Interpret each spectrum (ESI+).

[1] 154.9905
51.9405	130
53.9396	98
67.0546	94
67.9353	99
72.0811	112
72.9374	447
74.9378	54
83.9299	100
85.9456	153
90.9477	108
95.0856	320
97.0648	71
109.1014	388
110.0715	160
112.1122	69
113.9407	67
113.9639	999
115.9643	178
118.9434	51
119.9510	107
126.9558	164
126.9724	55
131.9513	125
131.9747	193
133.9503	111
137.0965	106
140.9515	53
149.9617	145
Probably not a sample metabolite as such: iron adduct ion, FeC4H7N2O+. Confidence 0.97. Retention 186 s.

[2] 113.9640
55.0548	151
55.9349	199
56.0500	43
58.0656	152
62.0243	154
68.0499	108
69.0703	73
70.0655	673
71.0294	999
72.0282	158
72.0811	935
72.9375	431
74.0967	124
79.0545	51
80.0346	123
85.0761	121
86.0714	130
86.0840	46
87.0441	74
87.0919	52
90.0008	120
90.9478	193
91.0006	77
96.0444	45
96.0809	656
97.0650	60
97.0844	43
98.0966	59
Probably not a sample metabolite as such: iron adduct ion, FeC2H4NO+. This scan alone may not settle the call. Confidence 0.95. Retention 192 s.

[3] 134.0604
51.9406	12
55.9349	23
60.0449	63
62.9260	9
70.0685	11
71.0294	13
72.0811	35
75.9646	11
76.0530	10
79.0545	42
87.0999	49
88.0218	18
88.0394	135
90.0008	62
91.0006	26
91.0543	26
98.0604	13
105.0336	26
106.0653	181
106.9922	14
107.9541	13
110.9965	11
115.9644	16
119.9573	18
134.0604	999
C8H8NO+; most likely C8H7NO as [M+H]+. No structure assigned. Retention 193 s.

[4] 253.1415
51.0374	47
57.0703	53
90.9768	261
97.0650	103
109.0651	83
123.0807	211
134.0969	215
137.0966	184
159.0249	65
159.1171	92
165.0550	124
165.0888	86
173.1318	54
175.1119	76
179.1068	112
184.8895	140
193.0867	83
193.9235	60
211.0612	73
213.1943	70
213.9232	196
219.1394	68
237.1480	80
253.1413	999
Tentative composition C12H22NaO4+. This ion alone may not settle the call. Retention 190 s.

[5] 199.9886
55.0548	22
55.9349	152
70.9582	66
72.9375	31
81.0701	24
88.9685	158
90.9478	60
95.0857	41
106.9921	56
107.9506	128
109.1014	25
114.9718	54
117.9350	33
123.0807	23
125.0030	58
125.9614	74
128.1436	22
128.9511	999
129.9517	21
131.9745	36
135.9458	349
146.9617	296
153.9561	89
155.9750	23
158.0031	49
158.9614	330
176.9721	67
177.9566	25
Reads as inorganic or metal-containing ion. Confidence 0.80. Retention 184 s.

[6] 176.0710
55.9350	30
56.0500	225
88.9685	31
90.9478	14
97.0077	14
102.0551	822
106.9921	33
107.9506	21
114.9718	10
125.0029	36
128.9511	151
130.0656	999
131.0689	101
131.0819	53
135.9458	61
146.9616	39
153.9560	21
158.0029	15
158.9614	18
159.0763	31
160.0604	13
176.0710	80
[M+H]+ of C10H9NO2, probably Indole-3-acetic acid, O=C(O)Cc1c[nH]c2ccccc12. Class: Indoles and derivatives. Confidence 0.83. Retention 184 s.
Peak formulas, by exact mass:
- 176.0710 C10H10NO2+ precursor
- 130.0656 C9H8N+ indolylmethyl (quinolinium)
- 56.0500 C3H6N+
Ranked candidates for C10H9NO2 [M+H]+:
- Indole-3-acetic acid, O=C(O)Cc1c[nH]c2ccccc12 0.83
- other 0.17

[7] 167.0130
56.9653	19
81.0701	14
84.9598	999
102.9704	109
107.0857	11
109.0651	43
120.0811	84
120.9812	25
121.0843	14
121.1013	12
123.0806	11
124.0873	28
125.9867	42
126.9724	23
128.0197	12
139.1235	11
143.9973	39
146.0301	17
Probably not a sample metabolite as such: calcium adduct ion, CaC5H7N2O2+. Confidence 0.86. Retention 193 s.

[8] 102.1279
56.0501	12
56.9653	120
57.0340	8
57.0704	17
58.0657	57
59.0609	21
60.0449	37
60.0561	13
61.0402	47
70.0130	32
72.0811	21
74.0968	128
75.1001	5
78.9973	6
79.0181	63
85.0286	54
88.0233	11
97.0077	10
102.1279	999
C6H16N+; most likely C6H15N as [M+H]+. No structure assigned. Retention 190 s.

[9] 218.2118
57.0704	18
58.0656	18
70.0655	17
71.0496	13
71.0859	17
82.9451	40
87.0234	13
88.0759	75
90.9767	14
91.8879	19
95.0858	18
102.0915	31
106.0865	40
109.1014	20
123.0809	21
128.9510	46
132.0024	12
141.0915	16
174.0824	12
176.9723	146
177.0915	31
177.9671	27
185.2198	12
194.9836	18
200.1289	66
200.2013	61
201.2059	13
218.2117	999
The ion is C12H28NO2+. Retention 185 s.

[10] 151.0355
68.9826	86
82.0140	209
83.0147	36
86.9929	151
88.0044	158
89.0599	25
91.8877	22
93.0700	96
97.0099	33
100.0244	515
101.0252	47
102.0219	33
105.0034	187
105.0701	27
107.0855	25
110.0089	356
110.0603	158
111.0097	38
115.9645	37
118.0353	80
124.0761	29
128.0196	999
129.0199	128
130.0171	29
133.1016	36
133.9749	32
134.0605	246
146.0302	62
Probably not a sample metabolite as such: magnesium adduct ion, MgC5H7N2O2+. Confidence 0.79. Retention 192 s.

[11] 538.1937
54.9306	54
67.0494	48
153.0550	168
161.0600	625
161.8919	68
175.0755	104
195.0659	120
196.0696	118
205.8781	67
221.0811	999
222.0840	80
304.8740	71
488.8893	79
Tentative composition C25H32NO12+. Confidence 0.58. Retention 185 s.
Peak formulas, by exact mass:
- 221.0811 C12H13O4+
- 195.0659 C10H11O4+
- 175.0755 C11H11O2+
- 161.0600 C10H9O2+
- 153.0550 C8H9O3+

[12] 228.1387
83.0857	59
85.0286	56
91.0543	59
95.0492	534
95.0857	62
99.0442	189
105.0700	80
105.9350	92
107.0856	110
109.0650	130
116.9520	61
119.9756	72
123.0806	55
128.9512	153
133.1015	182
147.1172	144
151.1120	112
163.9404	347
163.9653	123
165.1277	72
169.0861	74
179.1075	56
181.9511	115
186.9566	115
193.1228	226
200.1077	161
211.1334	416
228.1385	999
Tentative composition C15H18NO+. Retention 190 s.

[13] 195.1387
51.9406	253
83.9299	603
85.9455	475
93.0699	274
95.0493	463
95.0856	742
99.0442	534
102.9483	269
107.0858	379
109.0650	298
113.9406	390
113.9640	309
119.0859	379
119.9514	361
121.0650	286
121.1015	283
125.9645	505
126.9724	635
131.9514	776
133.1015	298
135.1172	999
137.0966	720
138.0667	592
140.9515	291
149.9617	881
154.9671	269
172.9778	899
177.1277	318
C12H19O2+; most likely C12H18O2 as [M+H]+. No structure assigned. Confidence 0.83. Retention 189 s.
Peak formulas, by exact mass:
- 177.1277 C12H17O+ loss of H2O
- 137.0966 C9H13O+ loss of C3H6O
- 135.1172 C10H15+ loss of C2H4O2
- 133.1015 C10H13+ loss of C2H6O2
- 121.1015 C9H13+ loss of C3H6O2
- 121.0650 C8H9O+ loss of C4H10O
- 119.0859 C9H11+ loss of C3H8O2
- 109.0650 C7H9O+ loss of C5H10O
- 107.0858 C8H11+ loss of C4H8O2
- 99.0442 C5H7O2+ loss of C7H12
- 95.0856 C7H11+
- 95.0493 C6H7O+
- 93.0699 C7H9+

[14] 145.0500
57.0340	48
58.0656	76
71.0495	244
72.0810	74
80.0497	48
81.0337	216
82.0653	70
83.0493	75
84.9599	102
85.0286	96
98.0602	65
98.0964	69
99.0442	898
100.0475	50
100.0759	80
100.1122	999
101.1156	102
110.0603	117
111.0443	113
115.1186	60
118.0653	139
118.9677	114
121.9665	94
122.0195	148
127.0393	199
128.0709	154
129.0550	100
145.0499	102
The ion is C6H9O4+. Much of the strong signal is not assigned to this ion. Retention 188 s.

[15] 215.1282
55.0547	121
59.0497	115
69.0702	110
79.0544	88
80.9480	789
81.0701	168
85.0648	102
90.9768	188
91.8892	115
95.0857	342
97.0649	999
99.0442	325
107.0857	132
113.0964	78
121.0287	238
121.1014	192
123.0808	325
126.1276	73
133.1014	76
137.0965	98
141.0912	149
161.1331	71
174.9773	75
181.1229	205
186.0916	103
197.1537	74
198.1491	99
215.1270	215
Tentative composition C11H19O4+. Confidence 0.61. Retention 191 s.
Peak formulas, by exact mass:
- 215.1270 C11H19O4+ precursor
- 141.0912 C8H13O2+ loss of C3H6O2
- 137.0965 C9H13O+ loss of C2H6O3
- 133.1014 C10H13+ loss of CH6O4
- 123.0808 C8H11O+ loss of C3H8O3
- 121.1014 C9H13+ loss of C2H6O4
- 113.0964 C7H13O+
- 107.0857 C8H11+
- 99.0442 C5H7O2+
- 97.0649 C6H9O+
- 95.0857 C7H11+
- 85.0648 C5H9O+
- 81.0701 C6H9+
- 79.0544 C6H7+
- 69.0702 C5H9+
- 59.0497 C3H7O+
- 55.0547 C4H7+

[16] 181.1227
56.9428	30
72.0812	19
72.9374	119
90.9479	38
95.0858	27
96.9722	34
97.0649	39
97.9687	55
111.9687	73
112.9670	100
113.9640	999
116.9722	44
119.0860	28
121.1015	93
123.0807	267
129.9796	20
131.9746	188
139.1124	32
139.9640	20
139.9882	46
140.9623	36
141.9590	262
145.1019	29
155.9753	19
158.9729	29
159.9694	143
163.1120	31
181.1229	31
The ion is C11H17O2+. This scan alone may not settle the call. Much of the strong signal is not assigned to this ion. Retention 189 s.

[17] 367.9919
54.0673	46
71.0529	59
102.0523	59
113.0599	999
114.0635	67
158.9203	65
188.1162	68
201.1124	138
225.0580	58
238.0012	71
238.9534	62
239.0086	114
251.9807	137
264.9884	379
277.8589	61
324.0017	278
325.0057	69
Reads as metal adduct ion. This scan alone may not settle the call. Confidence 0.77. Retention 186 s.

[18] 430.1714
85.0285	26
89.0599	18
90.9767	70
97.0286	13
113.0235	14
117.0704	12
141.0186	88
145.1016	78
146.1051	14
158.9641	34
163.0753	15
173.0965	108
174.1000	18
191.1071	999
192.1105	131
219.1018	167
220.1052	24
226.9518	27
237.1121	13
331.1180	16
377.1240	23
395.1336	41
Tentatively CC(Cc1ccc(C(C)C(=O)OC2OC(C(=O)O)C(O)C(O)C2O)cc1)C(=O)O or a related isomer (C19H24O10, [M+NH4]+). Confidence 0.50. Retention 188 s.
Peak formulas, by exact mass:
- 395.1336 C19H23O9+ loss of H2O + NH3
- 219.1018 C13H15O3+
- 191.1071 C12H15O2+
- 173.0965 C12H13O+
- 145.1016 C11H13+
- 141.0186 C6H5O4+
Ranked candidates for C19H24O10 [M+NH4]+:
- CC(Cc1ccc(C(C)C(=O)OC2OC(C(=O)O)C(O)C(O)C2O)cc1)C(=O)O 0.17
- other 0.83

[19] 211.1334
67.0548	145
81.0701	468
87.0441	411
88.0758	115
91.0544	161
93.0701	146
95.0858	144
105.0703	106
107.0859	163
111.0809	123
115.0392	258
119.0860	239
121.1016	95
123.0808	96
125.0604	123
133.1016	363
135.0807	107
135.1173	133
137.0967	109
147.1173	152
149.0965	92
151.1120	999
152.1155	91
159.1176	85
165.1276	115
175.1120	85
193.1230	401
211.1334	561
C12H19O3+; most likely C12H18O3 as [M+H]+. No structure assigned. Confidence 0.80. Retention 183 s.
Peak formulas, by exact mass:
- 211.1334 C12H19O3+ precursor
- 193.1230 C12H17O2+ loss of H2O
- 175.1120 C12H15O+ loss of 2 H2O
- 165.1276 C11H17O+ loss of CH2O2
- 151.1120 C10H15O+ loss of C2H4O2
- 149.0965 C10H13O+ loss of C2H6O2
- 147.1173 C11H15+ loss of CH2O2 + H2O
- 137.0967 C9H13O+ loss of C3H6O2
- 135.1173 C10H15+ loss of C2H4O3
- 135.0807 C9H11O+ loss of C3H8O2
- 133.1016 C10H13+ loss of C2H6O3
- 125.0604 C7H9O2+ loss of C5H10O
- 123.0808 C8H11O+ loss of C4H8O2
- 121.1016 C9H13+ loss of C3H6O3
- 119.0860 C9H11+ loss of C3H8O3
- 115.0392 C5H7O3+ loss of C7H12
- 111.0809 C7H11O+
- 107.0859 C8H11+
- 105.0703 C8H9+
- 95.0858 C7H11+
- 93.0701 C7H9+
- 91.0544 C7H7+
- 87.0441 C4H7O2+
- 81.0701 C6H9+
- 67.0548 C5H7+

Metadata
Organism: Homo sapiens
MS platform: Q Exactive
Study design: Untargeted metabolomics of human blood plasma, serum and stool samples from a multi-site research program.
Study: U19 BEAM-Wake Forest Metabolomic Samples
Tags: Serum, Plasma, Fecal
